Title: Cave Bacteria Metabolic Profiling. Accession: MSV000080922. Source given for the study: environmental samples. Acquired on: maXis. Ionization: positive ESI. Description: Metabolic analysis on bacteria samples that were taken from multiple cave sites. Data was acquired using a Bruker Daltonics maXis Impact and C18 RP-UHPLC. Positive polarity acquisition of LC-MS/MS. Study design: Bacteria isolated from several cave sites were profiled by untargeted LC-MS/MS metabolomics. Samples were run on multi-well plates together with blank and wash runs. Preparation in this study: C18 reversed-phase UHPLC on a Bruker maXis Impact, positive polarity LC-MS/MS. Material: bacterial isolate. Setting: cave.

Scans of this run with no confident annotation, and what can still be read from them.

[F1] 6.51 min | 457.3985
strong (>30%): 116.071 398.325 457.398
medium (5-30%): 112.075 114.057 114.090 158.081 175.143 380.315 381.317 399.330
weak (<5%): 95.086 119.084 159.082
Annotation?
Mass differences fit C3H9N to 398.325. Fragments with one fitting formula: 116.071 C5H10NO2+, 95.086 C7H11+. Ranked ion formulas (unconfirmed): C26H53N2O4+, score 0.19. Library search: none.

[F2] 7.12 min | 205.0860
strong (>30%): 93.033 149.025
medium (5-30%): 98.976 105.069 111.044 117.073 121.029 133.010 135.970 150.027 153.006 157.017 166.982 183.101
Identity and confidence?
Ion C12H13O3+, likely [M+H]+ of C12H12O3; structure open. (p = 0.72).
Peaks: 149.025 C8H5O3+ loss of C4H8; 121.029 C7H5O2+ loss of C5H8O; 111.044 C6H7O2+ loss of C6H6O; 105.069 C8H9+ loss of C4H4O3; 93.033 C6H5O+ loss of C6H8O2

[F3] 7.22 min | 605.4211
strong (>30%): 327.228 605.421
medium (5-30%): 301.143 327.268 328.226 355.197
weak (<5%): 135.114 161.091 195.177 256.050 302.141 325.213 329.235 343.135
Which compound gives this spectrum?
[M+Na]+ of C30H62O10; a weak lead is Polidocanol, CCCCCCCCCCCCOCCOCCOCCOCCOCCOCCOCCOCCOCCO or something close to it. Another ion of the same compound would help confirm this. (p = 0.52).
Peaks: 605.421 C30H62NaO10+ (precursor); 355.197 C15H31O9+

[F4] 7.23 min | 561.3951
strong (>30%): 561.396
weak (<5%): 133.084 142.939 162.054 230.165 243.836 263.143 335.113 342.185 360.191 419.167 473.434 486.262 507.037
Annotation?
Ion formula probably C28H58NaO9+. Another ion of the same compound would help confirm this.

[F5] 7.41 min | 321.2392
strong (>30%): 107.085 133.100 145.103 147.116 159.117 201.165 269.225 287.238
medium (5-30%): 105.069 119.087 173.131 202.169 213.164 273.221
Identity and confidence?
Ion formula probably C20H33O3+. (p = 0.63).
Peaks: 273.221 C19H29O+ loss of CH4O2; 201.165 C15H21+ loss of C5H12O3; 173.131 C13H17+ loss of C7H16O3; 159.117 C12H15+ loss of C8H18O3; 147.116 C11H15+ loss of C9H18O3; 145.103 C11H13+ loss of C9H20O3; 133.100 C10H13+ loss of C10H20O3; 119.087 C9H11+; 107.085 C8H11+; 105.069 C8H9+

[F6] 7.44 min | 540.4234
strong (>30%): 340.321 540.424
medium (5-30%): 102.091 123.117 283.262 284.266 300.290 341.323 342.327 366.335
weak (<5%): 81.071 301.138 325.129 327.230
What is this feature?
Ion C31H58NO6+, likely [M+H]+ of C31H57NO6; structure open. Likely class: Fatty Acyls. (p = 0.80).
Possible structures for C31H57NO6 [M+H]+ (probability): CCCCCCCCCCCCCCCC(=O)OCCN1C(C)(C)CC(OC(=O)CCC(=O)O)CC1(C)C (in silico) 0.23; none of these 0.77
Peaks: 540.424 C31H58NO6+ (precursor); 366.335 C23H44NO2+ loss of C8H14O4; 340.321 C21H42NO2+; 300.290 C18H38NO2+; 283.262 C18H35O2+; 123.117 C9H15+; 102.091 C5H12NO+

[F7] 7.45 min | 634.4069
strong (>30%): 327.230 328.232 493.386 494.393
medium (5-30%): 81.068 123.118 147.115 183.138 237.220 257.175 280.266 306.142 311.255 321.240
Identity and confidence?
Ion formula probably C32H61NO9P+.
Peaks: 494.393 C26H57NO5P+ loss of C6H4O4; 493.386 C30H53O5+ loss of C2H8NO4P; 321.240 C20H33O3+; 311.255 C19H35O3+; 280.266 C18H34NO+; 257.175 C14H25O4+; 237.220 C16H29O+; 183.138 C11H19O2+; 147.115 C11H15+; 123.118 C9H15+

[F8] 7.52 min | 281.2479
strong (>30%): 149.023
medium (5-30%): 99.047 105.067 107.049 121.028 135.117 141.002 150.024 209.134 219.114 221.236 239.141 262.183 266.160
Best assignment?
Ion formula probably C18H33O2+. A better scan would help confirm this. Some main peaks are unassigned, so the spectrum may be mixed.

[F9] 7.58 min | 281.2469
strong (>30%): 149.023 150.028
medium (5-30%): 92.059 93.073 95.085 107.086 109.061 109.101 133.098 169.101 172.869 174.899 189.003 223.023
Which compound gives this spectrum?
Ion formula probably C18H33O2+. A better scan would help confirm this. Some main peaks are unassigned, so the spectrum may be mixed.

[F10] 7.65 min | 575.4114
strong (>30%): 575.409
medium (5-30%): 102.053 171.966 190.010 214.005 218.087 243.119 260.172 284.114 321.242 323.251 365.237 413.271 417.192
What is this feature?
Ion formula probably C29H60NaO9+. Another ion of the same compound would help confirm this.

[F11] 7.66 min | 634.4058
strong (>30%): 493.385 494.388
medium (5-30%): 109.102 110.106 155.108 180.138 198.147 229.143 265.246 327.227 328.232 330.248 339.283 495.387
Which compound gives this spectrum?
Ion formula probably C32H61NO9P+.
Peaks: 493.385 C30H53O5+ loss of C2H8NO4P; 229.143 C12H21O4+; 198.147 C11H20NO2+; 180.138 C11H18NO+; 155.108 C9H15O2+; 109.102 C8H13+

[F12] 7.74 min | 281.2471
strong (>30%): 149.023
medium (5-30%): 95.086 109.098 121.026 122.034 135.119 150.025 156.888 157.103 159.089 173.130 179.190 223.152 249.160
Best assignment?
Ion formula probably C18H33O2+. A better scan would help confirm this. Some main peaks are unassigned, so the spectrum may be mixed.

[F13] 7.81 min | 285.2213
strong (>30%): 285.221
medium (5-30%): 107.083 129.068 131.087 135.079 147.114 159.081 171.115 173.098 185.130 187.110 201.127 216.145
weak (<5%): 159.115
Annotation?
Ion formula probably C20H29O+.

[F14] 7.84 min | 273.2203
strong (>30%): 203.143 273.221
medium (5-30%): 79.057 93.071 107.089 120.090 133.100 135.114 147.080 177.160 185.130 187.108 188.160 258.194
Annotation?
Ion formula probably C19H29O+.

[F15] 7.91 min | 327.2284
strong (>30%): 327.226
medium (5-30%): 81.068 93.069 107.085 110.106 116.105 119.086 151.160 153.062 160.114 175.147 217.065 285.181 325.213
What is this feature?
Ion formula C20H32NaO2+; adduct and structure open. Another ion of the same compound would help confirm this.

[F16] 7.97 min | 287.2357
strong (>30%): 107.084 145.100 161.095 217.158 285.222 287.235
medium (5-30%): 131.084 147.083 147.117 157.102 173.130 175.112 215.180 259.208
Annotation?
Ion formula C20H31O+; adduct and structure open. (p = 0.96).
Peaks: 287.235 C20H31O+ (precursor); 259.208 C18H27O+ loss of C2H4; 217.158 C15H21O+ loss of C5H10; 215.180 C16H23+ loss of C4H8O; 175.112 C12H15O+ loss of C8H16; 161.095 C11H13O+ loss of C9H18; 157.102 C12H13+ loss of C8H18O; 147.117 C11H15+ loss of C9H16O; 145.100 C11H13+ loss of C9H18O; 131.084 C10H11+ loss of C10H20O

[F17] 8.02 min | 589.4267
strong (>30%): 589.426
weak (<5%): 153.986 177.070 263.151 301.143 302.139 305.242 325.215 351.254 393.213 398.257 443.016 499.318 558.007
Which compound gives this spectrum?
Ion formula probably C30H62NaO9+. Another ion of the same compound would help confirm this.

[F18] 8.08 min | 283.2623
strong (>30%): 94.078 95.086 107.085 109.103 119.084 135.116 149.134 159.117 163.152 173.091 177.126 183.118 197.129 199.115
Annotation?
Ion formula probably C18H35O2+. Some main peaks are unassigned, so the spectrum may be mixed.

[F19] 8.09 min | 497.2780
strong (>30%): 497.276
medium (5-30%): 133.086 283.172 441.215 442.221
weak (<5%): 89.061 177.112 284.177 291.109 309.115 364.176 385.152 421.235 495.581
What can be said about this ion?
[M+Na]+ of C28H43O4P; best candidate, uncertain: bis(2,4-ditert-butylphenyl) hydrogen phosphate, CC(C)(C)c1ccc(OP(=O)(O)Oc2ccc(C(C)(C)C)cc2C(C)(C)C)c(C(C)(C)C)c1. Another ion of the same compound would help confirm this. (p = 0.54).
Peaks: 497.276 C28H43NaO4P+ (precursor); 441.215 C24H35NaO4P+ loss of C4H8; 385.152 C20H27NaO4P+ loss of C8H16; 291.109 C14H21NaO3P+

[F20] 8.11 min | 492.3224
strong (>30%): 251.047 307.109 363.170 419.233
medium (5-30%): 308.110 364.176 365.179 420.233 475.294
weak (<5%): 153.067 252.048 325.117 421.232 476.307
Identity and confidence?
[M+NH4]+ of C28H43O4P; best candidate, uncertain: bis(2,4-ditert-butylphenyl) hydrogen phosphate, CC(C)(C)c1ccc(OP(=O)(O)Oc2ccc(C(C)(C)C)cc2C(C)(C)C)c(C(C)(C)C)c1. Likely class: Organic phosphoric acids and derivatives. (p = 0.62).
Possible structures for C28H43O4P [M+NH4]+ (probability): bis(2,4-ditert-butylphenyl) hydrogen phosphate, CC(C)(C)c1ccc(OP(=O)(O)Oc2ccc(C(C)(C)C)cc2C(C)(C)C)c(C(C)(C)C)c1 0.62; bis(2,6-ditert-butylphenyl) hydrogen phosphate, CC(C)(C)c1cccc(C(C)(C)C)c1OP(=O)(O)Oc1c(C(C)(C)C)cccc1C(C)(C)C 0.04; bis(3,5-ditert-butylphenyl) hydrogen phosphate, CC(C)(C)c1cc(OP(=O)(O)Oc2cc(C(C)(C)C)cc(C(C)(C)C)c2)cc(C(C)(C)C)c1 0.03; none of these 0.31
Peaks: 475.294 C28H44O4P+ loss of NH3; 420.233 C23H35NO4P+ loss of C5H12; 419.233 C24H36O4P+ loss of C4H11N; 363.170 C20H28O4P+ loss of C8H19N; 307.109 C16H20O4P+ loss of C12H27N

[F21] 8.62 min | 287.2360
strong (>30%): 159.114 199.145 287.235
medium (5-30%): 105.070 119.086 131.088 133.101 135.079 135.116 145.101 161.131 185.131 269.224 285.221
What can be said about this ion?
Ion formula C20H31O+; adduct and structure open. (p = 1.00).
Peaks: 287.235 C20H31O+ (precursor); 269.224 C20H29+ loss of H2O; 185.131 C14H17+ loss of C6H14O; 161.131 C12H17+ loss of C8H14O; 145.101 C11H13+ loss of C9H18O; 135.116 C10H15+ loss of C10H16O; 135.079 C9H11O+ loss of C11H20; 133.101 C10H13+ loss of C10H18O; 119.086 C9H11+ loss of C11H20O; 105.070 C8H9+ loss of C12H22O

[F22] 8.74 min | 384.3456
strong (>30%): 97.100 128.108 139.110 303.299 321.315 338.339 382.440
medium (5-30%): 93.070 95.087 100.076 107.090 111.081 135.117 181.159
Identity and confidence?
Ion formula probably C23H46NO3+. (p = 0.63).
Peaks: 338.339 C22H44NO+ loss of CH2O2; 321.315 C22H41O+ loss of CH5NO2; 181.159 C12H21O+; 139.110 C9H15O+; 135.117 C10H15+; 128.108 C7H14NO+; 111.081 C7H11O+; 100.076 C5H10NO+; 97.100 C7H13+; 95.087 C7H11+; 93.070 C7H9+

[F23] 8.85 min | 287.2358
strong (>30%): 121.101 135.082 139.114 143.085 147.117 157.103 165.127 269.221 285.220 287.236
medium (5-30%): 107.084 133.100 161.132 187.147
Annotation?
Ion C20H31O+, likely [M+H]+ of C20H30O; structure open. (p = 0.75).
Peaks: 287.236 C20H31O+ (precursor); 187.147 C14H19+ loss of C6H12O; 165.127 C11H17O+ loss of C9H14; 161.132 C12H17+ loss of C8H14O; 157.103 C12H13+ loss of C8H18O; 147.117 C11H15+ loss of C9H16O; 143.085 C11H11+ loss of C9H20O; 135.082 C9H11O+ loss of C11H20; 133.100 C10H13+ loss of C10H18O; 121.101 C9H13+ loss of C11H18O; 107.084 C8H11+ loss of C12H20O

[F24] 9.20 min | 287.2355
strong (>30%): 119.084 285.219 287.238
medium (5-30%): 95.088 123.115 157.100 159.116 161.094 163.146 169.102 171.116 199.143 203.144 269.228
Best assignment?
Ion formula C20H31O+; adduct and structure open. (p = 0.95).
Peaks: 287.238 C20H31O+ (precursor); 269.228 C20H29+ loss of H2O; 203.144 C14H19O+ loss of C6H12; 171.116 C13H15+ loss of C7H16O; 161.094 C11H13O+ loss of C9H18; 159.116 C12H15+ loss of C8H16O; 157.100 C12H13+ loss of C8H18O; 119.084 C9H11+ loss of C11H20O

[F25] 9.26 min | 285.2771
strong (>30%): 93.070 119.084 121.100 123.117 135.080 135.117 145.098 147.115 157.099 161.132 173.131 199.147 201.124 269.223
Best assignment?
Ion formula probably C18H37O2+. A better scan would help confirm this. Some main peaks are unassigned, so the spectrum may be mixed.

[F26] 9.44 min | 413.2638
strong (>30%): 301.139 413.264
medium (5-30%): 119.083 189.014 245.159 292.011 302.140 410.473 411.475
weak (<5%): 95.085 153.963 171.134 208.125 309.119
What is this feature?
[M+Na]+ of C24H38O4; a weak lead is Dioctyl Phthalate, CCCCCCCCOC(=O)c1ccccc1C(=O)OCCCCCCCC or something close to it. (p = 0.57).
Possible structures for C24H38O4 [M+Na]+ (probability): Dioctyl Phthalate, CCCCCCCCOC(=O)c1ccccc1C(=O)OCCCCCCCC 0.57; none of these 0.43
Peaks: 413.264 C24H38NaO4+ (precursor); 301.139 C16H22NaO4+ loss of C8H16; 189.014 C8H6NaO4+; 95.085 C7H11+

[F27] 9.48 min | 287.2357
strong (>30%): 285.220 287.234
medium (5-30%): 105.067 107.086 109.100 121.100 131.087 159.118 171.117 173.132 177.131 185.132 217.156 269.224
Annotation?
Ion formula C20H31O+; adduct and structure open. (p = 0.98).
Peaks: 287.234 C20H31O+ (precursor); 269.224 C20H29+ loss of H2O; 185.132 C14H17+ loss of C6H14O; 173.132 C13H17+ loss of C7H14O; 171.117 C13H15+ loss of C7H16O; 159.118 C12H15+ loss of C8H16O; 131.087 C10H11+ loss of C10H20O; 121.100 C9H13+ loss of C11H18O; 109.100 C8H13+ loss of C12H18O; 107.086 C8H11+ loss of C12H20O

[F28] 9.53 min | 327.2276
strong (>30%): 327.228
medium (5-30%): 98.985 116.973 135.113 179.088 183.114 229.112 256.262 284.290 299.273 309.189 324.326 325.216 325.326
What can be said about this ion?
Ion formula C20H32NaO2+; adduct and structure open. Another ion of the same compound would help confirm this.

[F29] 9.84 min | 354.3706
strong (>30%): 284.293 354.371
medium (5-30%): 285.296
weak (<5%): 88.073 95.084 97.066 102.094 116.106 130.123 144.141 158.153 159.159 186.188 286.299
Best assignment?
Likely amylamine-C18:0, CCCCCCCCCCCCCCCCCC(=O)NCCCCC or a close isomer (C23H47NO, [M+H]+). (p = 0.75).
Possible structures for C23H47NO [M+H]+ (probability): amylamine-C18:0, CCCCCCCCCCCCCCCCCC(=O)NCCCCC 0.18; N-(3-methylbutyl)octadecanamide, CCCCCCCCCCCCCCCCCC(=O)NCCC(C)C 0.09; none of these 0.73
Peaks: 354.371 C23H48NO+ (precursor); 284.293 C18H38NO+ loss of C5H10; 158.153 C9H20NO+ loss of C14H28; 130.123 C7H16NO+; 116.106 C6H14NO+; 97.066 C6H9O+; 95.084 C7H11+
